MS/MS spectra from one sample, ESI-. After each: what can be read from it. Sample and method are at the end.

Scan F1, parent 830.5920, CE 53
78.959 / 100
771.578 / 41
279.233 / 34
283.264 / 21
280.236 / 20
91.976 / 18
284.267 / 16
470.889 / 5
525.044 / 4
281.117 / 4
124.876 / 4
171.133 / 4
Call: A weak lead: PC 36:2, C44H84NO8P, [M+HCOO]-. Confidence 0.66. tR 500 s.

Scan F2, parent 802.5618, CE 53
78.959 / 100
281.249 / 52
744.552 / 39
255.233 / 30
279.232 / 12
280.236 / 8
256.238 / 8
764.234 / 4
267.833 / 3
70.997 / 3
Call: Likely formula C42H80NO8P ([M+HCOO]-, ion C43H81NO10P-). Likely class: Glycerophospholipids. This scan alone may not settle the call. Confidence 0.81. tR 502 s.

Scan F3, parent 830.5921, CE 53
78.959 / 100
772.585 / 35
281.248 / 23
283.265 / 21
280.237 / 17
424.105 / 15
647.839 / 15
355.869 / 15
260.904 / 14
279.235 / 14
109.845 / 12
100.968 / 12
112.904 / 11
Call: Ion formula C45H85NO10P-; adduct and structure open. This scan alone may not settle the call. tR 503 s.

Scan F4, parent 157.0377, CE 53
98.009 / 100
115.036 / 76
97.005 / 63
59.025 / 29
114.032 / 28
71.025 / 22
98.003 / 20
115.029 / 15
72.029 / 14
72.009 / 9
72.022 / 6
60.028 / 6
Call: Neutral losses: C2H2O to 115.029, HNCO to 114.032. Likely formula C4H6N4O3 ([M-H]-, ion C4H5N4O3-). Much of the strong signal is not assigned to this ion. tR 519 s.

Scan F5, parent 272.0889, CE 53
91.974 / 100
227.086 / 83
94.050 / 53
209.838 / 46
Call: Tentative composition C10H14N3O6-. This ion alone may not settle the call. tR 525 s.

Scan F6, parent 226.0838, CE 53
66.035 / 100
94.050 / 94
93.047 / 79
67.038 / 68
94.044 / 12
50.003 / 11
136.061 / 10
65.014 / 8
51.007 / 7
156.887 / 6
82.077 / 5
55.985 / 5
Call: Tentatively Deoxycytidine, N=c1ccn(C2CC(O)C(CO)O2)c(O)n1 or a related isomer (C9H13N3O4, [M-H]-). Confidence 0.52. tR 525 s.
Possible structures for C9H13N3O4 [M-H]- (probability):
Deoxycytidine, N=c1ccn(C2CC(O)C(CO)O2)c(O)n1 (0.44)
other (0.56)

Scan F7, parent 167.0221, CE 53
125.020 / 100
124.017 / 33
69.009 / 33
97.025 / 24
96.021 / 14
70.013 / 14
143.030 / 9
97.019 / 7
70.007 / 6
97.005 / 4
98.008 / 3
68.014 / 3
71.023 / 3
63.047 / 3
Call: Neutral losses: HNCO to 124.017. Tentative composition C5H3N4O3-. Much of the strong signal is not assigned to this ion. tR 535 s.

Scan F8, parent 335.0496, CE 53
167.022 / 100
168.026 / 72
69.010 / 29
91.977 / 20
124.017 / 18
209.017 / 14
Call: Ion formula C10H7N8O6-; adduct and structure open. This scan alone may not settle the call. Confidence 0.96. tR 539 s.

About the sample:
Species: Rattus norvegicus
MS platform: Thermo Q Exactive Orbitrap
Health: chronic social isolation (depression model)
Treatment: fluoxetine
Material: serum
Time: 3 weeks treatment
Dose: 15 mg/kg/day
Sample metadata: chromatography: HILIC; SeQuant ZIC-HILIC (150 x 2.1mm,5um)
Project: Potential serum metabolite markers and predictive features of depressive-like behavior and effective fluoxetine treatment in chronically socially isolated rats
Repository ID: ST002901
